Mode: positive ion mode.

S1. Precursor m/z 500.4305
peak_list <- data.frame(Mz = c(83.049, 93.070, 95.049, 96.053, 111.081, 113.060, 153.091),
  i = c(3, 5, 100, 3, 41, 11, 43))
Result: Candidate ion formulas, none certain: C29H58NO5+ (91% of fragment height). If C29H58NO5+: assigned ions: 153.091 C9H13O2+, 113.060 C6H9O2+, 111.081 C7H11O+, 95.049 C6H7O+, 93.070 C7H9+. RT = 379 s

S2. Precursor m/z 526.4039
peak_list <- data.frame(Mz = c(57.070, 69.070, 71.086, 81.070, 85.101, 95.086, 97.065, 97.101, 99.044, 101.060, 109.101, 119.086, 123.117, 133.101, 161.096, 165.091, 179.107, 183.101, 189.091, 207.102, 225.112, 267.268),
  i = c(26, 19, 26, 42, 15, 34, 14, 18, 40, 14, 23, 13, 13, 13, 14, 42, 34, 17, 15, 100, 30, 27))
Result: Fragments with one fitting formula: 123.117 C9H15+, 119.086 C9H11+, 109.101 C8H13+, 97.101 C7H13+, 95.086 C7H11+, 85.101 C6H13+, 81.070 C6H9+, 71.086 C5H11+, 69.070 C5H9+, 57.070 C4H9+. RT = 380 s

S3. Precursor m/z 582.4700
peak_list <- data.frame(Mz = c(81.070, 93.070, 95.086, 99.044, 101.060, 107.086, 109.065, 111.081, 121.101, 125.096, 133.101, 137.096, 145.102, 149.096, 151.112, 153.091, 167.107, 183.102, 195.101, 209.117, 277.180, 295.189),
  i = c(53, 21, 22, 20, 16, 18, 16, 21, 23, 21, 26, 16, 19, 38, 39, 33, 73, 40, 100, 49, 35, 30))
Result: Fragments with one fitting formula: 145.102 C11H13+, 107.086 C8H11+, 95.086 C7H11+, 93.070 C7H9+, 81.070 C6H9+. Candidate ion formulas, none certain: C34H64NO6+ (100% of fragment height). RT = 382 s

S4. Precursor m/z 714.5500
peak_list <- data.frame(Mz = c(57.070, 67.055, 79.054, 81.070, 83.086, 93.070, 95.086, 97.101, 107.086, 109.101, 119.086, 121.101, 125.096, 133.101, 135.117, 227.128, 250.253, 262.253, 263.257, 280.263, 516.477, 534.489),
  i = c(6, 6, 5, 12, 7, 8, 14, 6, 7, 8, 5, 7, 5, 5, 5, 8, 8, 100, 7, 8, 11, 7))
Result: Tentatively the lipid HexCer 34:2;O3 (C40H75NO9, [M+H]+). (p = 0.60). RT = 380 s.
Fragment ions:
- m/z 57.070 C4H9+
- m/z 67.055 C5H7+
- m/z 79.054 C6H7+
- m/z 81.070 C6H9+
- m/z 83.086 C6H11+
- m/z 93.070 C7H9+
- m/z 95.086 C7H11+
- m/z 97.101 C7H13+
- m/z 107.086 C8H11+
- m/z 109.101 C8H13+
- m/z 119.086 C9H11+
- m/z 135.117 C10H15+
- m/z 227.128 C12H19O4+
- m/z 250.253 C17H32N+
- m/z 262.253 C18H32N+
- m/z 280.263 C18H34NO+
- m/z 516.477 C34H62NO2+ loss of C6H14O7
- m/z 534.489 C34H64NO3+ loss of C6H12O6

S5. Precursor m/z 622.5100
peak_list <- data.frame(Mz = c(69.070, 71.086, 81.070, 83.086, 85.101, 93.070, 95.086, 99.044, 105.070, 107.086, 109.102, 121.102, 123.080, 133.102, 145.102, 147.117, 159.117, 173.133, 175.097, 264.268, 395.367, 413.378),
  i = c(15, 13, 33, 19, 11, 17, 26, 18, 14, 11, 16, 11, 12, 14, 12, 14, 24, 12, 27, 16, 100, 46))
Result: Fragments with one fitting formula: 173.133 C13H17+, 159.117 C12H15+, 147.117 C11H15+, 145.102 C11H13+, 109.102 C8H13+, 107.086 C8H11+, 105.070 C8H9+, 95.086 C7H11+, 93.070 C7H9+, 85.101 C6H13+, 83.086 C6H11+, 81.070 C6H9+, 71.086 C5H11+, 69.070 C5H9+. RT = 381 s

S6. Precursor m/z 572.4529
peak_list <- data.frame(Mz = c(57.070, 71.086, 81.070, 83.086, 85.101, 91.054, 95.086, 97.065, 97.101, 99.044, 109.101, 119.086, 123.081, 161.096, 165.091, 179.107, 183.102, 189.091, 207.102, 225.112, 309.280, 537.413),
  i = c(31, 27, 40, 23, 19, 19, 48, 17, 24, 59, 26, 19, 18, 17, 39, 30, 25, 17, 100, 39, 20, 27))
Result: Tentative composition C32H62NO7+. (p = 0.78). RT = 380 s.
Fragment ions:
- m/z 57.070 C4H9+
- m/z 71.086 C5H11+
- m/z 81.070 C6H9+
- m/z 83.086 C6H11+
- m/z 85.101 C6H13+
- m/z 91.054 C7H7+
- m/z 95.086 C7H11+
- m/z 97.065 C6H9O+
- m/z 97.101 C7H13+
- m/z 99.044 C5H7O2+
- m/z 109.101 C8H13+
- m/z 119.086 C9H11+
- m/z 161.096 C11H13O+
- m/z 165.091 C10H13O2+
- m/z 179.107 C11H15O2+
- m/z 183.102 C10H15O3+
- m/z 189.091 C12H13O2+
- m/z 207.102 C12H15O3+
- m/z 225.112 C12H17O4+
- m/z 309.280 C20H37O2+
- m/z 537.413 C32H57O6+ loss of H2O + NH3

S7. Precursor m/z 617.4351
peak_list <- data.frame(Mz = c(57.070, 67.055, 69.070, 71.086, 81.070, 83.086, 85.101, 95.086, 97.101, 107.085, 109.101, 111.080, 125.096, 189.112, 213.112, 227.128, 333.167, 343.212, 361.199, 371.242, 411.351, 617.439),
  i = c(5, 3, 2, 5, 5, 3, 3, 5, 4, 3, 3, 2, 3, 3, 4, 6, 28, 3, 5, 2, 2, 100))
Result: Tentative composition C35H62NaO7+. A better scan would help confirm this. (p = 0.62). RT = 378 s.
Fragment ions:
- m/z 57.070 C4H9+
- m/z 67.055 C5H7+
- m/z 69.070 C5H9+
- m/z 71.086 C5H11+
- m/z 81.070 C6H9+
- m/z 83.086 C6H11+
- m/z 85.101 C6H13+
- m/z 95.086 C7H11+
- m/z 97.101 C7H13+
- m/z 107.085 C8H11+
- m/z 109.101 C8H13+
- m/z 111.080 C7H11O+
- m/z 189.112 C9H17O4+
- m/z 213.112 C11H17O4+
- m/z 227.128 C12H19O4+
- m/z 333.167 C17H26NaO5+
- m/z 343.212 C18H31O6+
- m/z 361.199 C19H30NaO5+
- m/z 617.439 precursor

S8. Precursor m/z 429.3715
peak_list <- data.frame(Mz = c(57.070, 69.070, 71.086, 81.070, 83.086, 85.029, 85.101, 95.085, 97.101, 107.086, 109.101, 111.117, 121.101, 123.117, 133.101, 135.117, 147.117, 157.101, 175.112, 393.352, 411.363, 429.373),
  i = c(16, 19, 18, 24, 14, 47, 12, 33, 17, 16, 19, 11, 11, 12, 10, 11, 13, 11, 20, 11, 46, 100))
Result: [M+H]+ of C29H48O2; a weak lead is CCC(CCC(C)C1CCC2C3C(=O)C=C4CC(O)CCC4(C)C3CCC12C)C(C)C or something close to it. (p = 0.51). RT = 378 s.
Possible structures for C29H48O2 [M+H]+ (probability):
- CCC(CCC(C)C1CCC2C3C(=O)C=C4CC(O)CCC4(C)C3CCC12C)C(C)C 39%
- Stigmastane-3,6-dione, CCC(CCC(C)C1CCC2C3CC(=O)C4CC(=O)CCC4(C)C3CCC12C)C(C)C 8%
- CCC(CCC(C)C1CCC2C3C(C=O)=C4CC(O)CCC4(C)C3CCC12C)C(C)C 4%
- CCC(CCC(C)C1CCC2C3C(=O)C(=O)C4CCCCC4(C)C3CCC12C)C(C)C 3%
- not listed 46%
Fragment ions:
- m/z 57.070 C4H9+
- m/z 69.070 C5H9+
- m/z 71.086 C5H11+
- m/z 81.070 C6H9+
- m/z 83.086 C6H11+
- m/z 85.029 C4H5O2+
- m/z 85.101 C6H13+
- m/z 95.085 C7H11+
- m/z 97.101 C7H13+
- m/z 107.086 C8H11+
- m/z 109.101 C8H13+
- m/z 111.117 C8H15+
- m/z 123.117 C9H15+
- m/z 135.117 C10H15+
- m/z 147.117 C11H15+
- m/z 157.101 C12H13+
- m/z 175.112 C12H15O+
- m/z 393.352 C29H45+ loss of 2 H2O
- m/z 411.363 C29H47O+ loss of H2O
- m/z 429.373 precursor

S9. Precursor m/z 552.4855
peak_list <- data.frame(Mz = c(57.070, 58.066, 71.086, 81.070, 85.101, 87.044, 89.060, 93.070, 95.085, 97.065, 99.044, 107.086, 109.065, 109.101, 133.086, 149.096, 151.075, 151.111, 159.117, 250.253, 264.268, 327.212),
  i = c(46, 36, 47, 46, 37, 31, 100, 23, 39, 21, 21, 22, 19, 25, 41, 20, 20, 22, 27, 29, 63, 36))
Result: Ion formula C30H66NO7+; adduct and structure open. Likely class: Organooxygen compounds. A better scan would help confirm this. (p = 0.95). RT = 376 s.
Fragment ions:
- m/z 57.070 C4H9+
- m/z 71.086 C5H11+
- m/z 81.070 C6H9+
- m/z 85.101 C6H13+
- m/z 87.044 C4H7O2+
- m/z 93.070 C7H9+
- m/z 95.085 C7H11+
- m/z 97.065 C6H9O+
- m/z 99.044 C5H7O2+
- m/z 107.086 C8H11+
- m/z 109.065 C7H9O+
- m/z 109.101 C8H13+
- m/z 151.075 C9H11O2+
- m/z 151.111 C10H15O+
- m/z 159.117 C12H15+
- m/z 250.253 C17H32N+
- m/z 264.268 C18H34N+

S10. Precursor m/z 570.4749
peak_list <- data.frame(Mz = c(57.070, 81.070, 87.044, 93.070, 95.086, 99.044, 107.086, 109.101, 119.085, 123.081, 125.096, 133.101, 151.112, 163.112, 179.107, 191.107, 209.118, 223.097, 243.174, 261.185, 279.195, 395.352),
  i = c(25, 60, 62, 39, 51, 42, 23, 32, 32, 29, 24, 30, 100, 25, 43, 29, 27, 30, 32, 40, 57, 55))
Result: Candidate ion formulas, none certain: C33H64NO6+ (100% of fragment height). Top candidate: [M+NH4]+ of C33H60O6. If C33H64NO6+: main product ions: 395.352 C25H47O3+, 279.195 C17H27O3+, 261.185 C17H25O2+, 243.174 C17H23O+, 223.097 C12H15O4+, 209.118 C12H17O3+, 191.107 C12H15O2+, 179.107 C11H15O2+, 163.112 C11H15O+, 151.112 C10H15O+, 119.085 C9H11+, 109.101 C8H13+, 107.086 C8H11+, 99.044 C5H7O2+, 95.086 C7H11+, 93.070 C7H9+, 87.044 C4H7O2+, 81.070 C6H9+, 57.070 C4H9+. RT = 381 s

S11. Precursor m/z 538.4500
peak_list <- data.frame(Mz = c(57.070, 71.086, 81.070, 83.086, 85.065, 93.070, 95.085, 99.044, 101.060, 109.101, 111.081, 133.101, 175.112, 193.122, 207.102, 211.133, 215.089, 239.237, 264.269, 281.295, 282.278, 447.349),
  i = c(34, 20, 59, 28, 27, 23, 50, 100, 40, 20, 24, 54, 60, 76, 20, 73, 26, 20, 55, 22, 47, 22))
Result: Tentative composition C32H60NO5+. A better scan would help confirm this. (p = 0.71). RT = 378 s.
Fragment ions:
- m/z 57.070 C4H9+
- m/z 71.086 C5H11+
- m/z 81.070 C6H9+
- m/z 83.086 C6H11+
- m/z 85.065 C5H9O+
- m/z 93.070 C7H9+
- m/z 95.085 C7H11+
- m/z 99.044 C5H7O2+
- m/z 101.060 C5H9O2+
- m/z 109.101 C8H13+
- m/z 111.081 C7H11O+
- m/z 175.112 C12H15O+
- m/z 193.122 C12H17O2+
- m/z 207.102 C12H15O3+
- m/z 211.133 C12H19O3+
- m/z 239.237 C16H31O+
- m/z 264.269 C18H34N+
- m/z 282.278 C18H36NO+

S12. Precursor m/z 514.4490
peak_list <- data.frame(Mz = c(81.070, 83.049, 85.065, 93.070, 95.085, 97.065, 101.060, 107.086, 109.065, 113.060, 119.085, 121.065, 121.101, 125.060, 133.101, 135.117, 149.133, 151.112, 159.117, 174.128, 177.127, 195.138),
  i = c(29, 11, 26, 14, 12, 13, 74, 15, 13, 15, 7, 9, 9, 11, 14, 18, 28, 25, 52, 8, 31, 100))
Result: Fragments with one fitting formula: 174.128 C12H16N+, 159.117 C12H15+, 149.133 C11H17+, 135.117 C10H15+, 119.085 C9H11+, 107.086 C8H11+, 95.085 C7H11+, 93.070 C7H9+, 81.070 C6H9+. Candidate ion formulas, none certain: C30H60NO5+ (100% of fragment height). RT = 382 s

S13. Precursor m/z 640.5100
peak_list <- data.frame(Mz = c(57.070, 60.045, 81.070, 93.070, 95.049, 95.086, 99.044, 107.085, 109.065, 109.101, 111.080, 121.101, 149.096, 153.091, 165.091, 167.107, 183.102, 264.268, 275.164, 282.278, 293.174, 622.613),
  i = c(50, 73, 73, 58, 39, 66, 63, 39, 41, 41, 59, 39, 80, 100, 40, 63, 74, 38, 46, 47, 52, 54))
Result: Tentative composition C37H70NO7+. A better scan would help confirm this. (p = 0.65). RT = 383 s.
Fragment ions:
- m/z 57.070 C4H9+
- m/z 81.070 C6H9+
- m/z 93.070 C7H9+
- m/z 95.049 C6H7O+
- m/z 95.086 C7H11+
- m/z 99.044 C5H7O2+
- m/z 107.085 C8H11+
- m/z 109.065 C7H9O+
- m/z 109.101 C8H13+
- m/z 111.080 C7H11O+
- m/z 153.091 C9H13O2+
- m/z 165.091 C10H13O2+
- m/z 167.107 C10H15O2+
- m/z 183.102 C10H15O3+
- m/z 264.268 C18H34N+
- m/z 275.164 C17H23O3+
- m/z 282.278 C18H36NO+
- m/z 293.174 C17H25O4+

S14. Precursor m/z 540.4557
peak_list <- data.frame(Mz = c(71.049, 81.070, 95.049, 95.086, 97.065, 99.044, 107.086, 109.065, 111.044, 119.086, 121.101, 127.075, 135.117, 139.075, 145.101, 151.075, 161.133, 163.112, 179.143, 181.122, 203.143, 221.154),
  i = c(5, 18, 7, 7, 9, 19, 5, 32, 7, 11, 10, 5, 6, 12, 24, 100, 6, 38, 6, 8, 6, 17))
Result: Fragments with one fitting formula: 161.133 C12H17+, 145.101 C11H13+, 135.117 C10H15+, 119.086 C9H11+, 107.086 C8H11+, 95.086 C7H11+, 81.070 C6H9+. RT = 382 s

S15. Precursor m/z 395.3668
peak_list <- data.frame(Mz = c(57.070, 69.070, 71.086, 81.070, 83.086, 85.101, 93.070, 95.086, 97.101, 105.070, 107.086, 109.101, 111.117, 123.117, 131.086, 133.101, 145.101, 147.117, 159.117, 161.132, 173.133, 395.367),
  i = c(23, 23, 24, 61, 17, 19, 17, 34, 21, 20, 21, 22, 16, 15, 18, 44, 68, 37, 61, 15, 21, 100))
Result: Ion C29H47+, likely [M+H-2H2O]+ of C29H50O2; structure open. Likely class: Steroids and steroid derivatives. (p = 0.86). RT = 377 s.
Fragment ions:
- m/z 57.070 C4H9+
- m/z 69.070 C5H9+
- m/z 71.086 C5H11+
- m/z 81.070 C6H9+
- m/z 83.086 C6H11+
- m/z 85.101 C6H13+
- m/z 93.070 C7H9+
- m/z 95.086 C7H11+
- m/z 97.101 C7H13+
- m/z 105.070 C8H9+
- m/z 107.086 C8H11+
- m/z 109.101 C8H13+
- m/z 111.117 C8H15+
- m/z 123.117 C9H15+
- m/z 131.086 C10H11+
- m/z 145.101 C11H13+
- m/z 147.117 C11H15+
- m/z 159.117 C12H15+
- m/z 161.132 C12H17+
- m/z 173.133 C13H17+
- m/z 395.367 precursor

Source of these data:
Source: Homo sapiens
Mass spectrometer: Q Exactive
Study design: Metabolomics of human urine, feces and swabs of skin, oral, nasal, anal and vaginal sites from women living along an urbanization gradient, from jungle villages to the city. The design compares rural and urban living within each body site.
This injection: extract: ethanol-water (9:1); clinical group: healthy; material: vagina; method: C18 positive ESI, Q Exactive
Study: Amerindians UrbanizationGradient
Repository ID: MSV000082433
